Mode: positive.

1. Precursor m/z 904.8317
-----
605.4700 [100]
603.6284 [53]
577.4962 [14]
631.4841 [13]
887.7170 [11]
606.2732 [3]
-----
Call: Ion formula probably C57H110NO6+. Much of the strong signal is not assigned to this ion. Observed at 28.3 min.

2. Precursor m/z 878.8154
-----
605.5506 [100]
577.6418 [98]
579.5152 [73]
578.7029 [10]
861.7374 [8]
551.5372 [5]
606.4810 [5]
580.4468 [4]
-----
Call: Ion formula C55H108NO6+; adduct and structure open. This scan alone may not settle the call. Observed at 28.3 min.

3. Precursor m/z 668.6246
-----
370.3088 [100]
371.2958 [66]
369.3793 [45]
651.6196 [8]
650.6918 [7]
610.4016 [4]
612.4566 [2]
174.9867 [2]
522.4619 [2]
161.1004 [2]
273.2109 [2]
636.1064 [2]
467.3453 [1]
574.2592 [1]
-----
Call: Ion formula probably C45H80NO2+. What was isolated is the M+2 isotope of that ion. Observed at 28.3 min.

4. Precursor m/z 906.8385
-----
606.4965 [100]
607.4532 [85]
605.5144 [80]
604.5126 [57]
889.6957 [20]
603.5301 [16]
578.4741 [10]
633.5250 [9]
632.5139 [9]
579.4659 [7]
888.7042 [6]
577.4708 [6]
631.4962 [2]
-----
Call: Ion formula probably C57H110NO6+. What was isolated is the M+2 isotope of that ion. Observed at 28.4 min.

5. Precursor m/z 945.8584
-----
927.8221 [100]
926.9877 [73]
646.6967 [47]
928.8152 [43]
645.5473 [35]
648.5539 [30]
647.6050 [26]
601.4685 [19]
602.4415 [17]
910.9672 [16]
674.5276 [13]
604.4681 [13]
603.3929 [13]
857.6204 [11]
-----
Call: Ion formula probably C59H113N2O6+. This ion alone may not settle the call. Estimated probability 0.73. Observed at 28.4 min.

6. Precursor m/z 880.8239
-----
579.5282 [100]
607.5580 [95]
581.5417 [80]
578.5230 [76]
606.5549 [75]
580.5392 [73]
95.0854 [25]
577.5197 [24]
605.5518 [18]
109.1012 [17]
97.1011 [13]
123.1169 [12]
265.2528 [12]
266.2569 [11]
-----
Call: Ion formula C55H108NO6+; adduct and structure open. What was isolated is the M+2 isotope of that ion. Observed at 28.4 min.

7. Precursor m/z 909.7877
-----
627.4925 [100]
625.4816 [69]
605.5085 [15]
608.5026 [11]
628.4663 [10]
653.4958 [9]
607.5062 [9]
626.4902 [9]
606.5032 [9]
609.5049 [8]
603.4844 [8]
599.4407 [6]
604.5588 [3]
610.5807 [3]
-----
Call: Ion formula C57H106NaO6+; adduct and structure open. This scan alone may not settle the call. Observed at 28.4 min.

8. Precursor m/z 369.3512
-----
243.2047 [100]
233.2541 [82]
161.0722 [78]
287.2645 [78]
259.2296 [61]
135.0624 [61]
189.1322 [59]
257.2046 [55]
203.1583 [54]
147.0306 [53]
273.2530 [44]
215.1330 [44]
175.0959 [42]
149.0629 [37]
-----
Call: Ion formula probably C27H45+. This scan alone may not settle the call. Much of the strong signal is not assigned to this ion. Observed at 28.4 min.

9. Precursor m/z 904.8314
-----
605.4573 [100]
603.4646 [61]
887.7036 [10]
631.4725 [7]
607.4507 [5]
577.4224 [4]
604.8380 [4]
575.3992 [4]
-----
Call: Ion formula C57H110NO6+; adduct and structure open. This scan alone may not settle the call. Much of the strong signal is not assigned to this ion. Observed at 28.5 min.

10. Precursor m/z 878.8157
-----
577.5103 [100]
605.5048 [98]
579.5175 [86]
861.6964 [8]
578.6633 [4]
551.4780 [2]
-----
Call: Ion formula probably C55H108NO6+. Observed at 28.5 min.

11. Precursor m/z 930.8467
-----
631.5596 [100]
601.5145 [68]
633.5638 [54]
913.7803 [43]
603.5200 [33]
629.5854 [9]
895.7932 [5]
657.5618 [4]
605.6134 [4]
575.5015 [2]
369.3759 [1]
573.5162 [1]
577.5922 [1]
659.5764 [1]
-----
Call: Ion formula C59H112NO6+; adduct and structure open. Observed at 28.5 min.

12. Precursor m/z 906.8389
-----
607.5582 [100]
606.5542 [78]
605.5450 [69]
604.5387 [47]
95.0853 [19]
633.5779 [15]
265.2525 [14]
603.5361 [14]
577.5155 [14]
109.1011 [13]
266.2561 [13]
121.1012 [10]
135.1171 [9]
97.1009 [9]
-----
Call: Ion formula probably C57H110NO6+. What was isolated is the M+2 isotope of that ion. Observed at 28.5 min.

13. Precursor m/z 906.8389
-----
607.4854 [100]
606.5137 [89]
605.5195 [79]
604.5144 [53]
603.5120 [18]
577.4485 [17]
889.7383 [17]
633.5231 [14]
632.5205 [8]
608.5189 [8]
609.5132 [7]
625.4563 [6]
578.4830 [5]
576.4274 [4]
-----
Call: Ion formula probably C57H110NO6+. What was isolated is the M+2 isotope of that ion. Observed at 28.5 min.

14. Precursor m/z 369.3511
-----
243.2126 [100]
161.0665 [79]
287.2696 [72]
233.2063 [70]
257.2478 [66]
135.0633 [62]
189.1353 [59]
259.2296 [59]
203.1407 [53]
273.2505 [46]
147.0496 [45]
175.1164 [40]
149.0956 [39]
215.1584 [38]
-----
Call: Ion formula probably C27H45+. This scan alone may not settle the call. Much of the strong signal is not assigned to this ion. Observed at 28.6 min.

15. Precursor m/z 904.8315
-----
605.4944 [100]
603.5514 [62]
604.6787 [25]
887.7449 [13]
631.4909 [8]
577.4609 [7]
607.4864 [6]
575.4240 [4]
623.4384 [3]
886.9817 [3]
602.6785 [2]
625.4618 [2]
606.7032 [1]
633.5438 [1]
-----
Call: Ion formula probably C57H110NO6+. This scan alone may not settle the call. Much of the strong signal is not assigned to this ion. Observed at 28.6 min.

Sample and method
Species: Homo sapiens
Instrument: LTQ Velos ETD
Material: blood plasma
Clinical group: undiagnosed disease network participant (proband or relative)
Method: LC-MS/MS lipidomics positive mode
Data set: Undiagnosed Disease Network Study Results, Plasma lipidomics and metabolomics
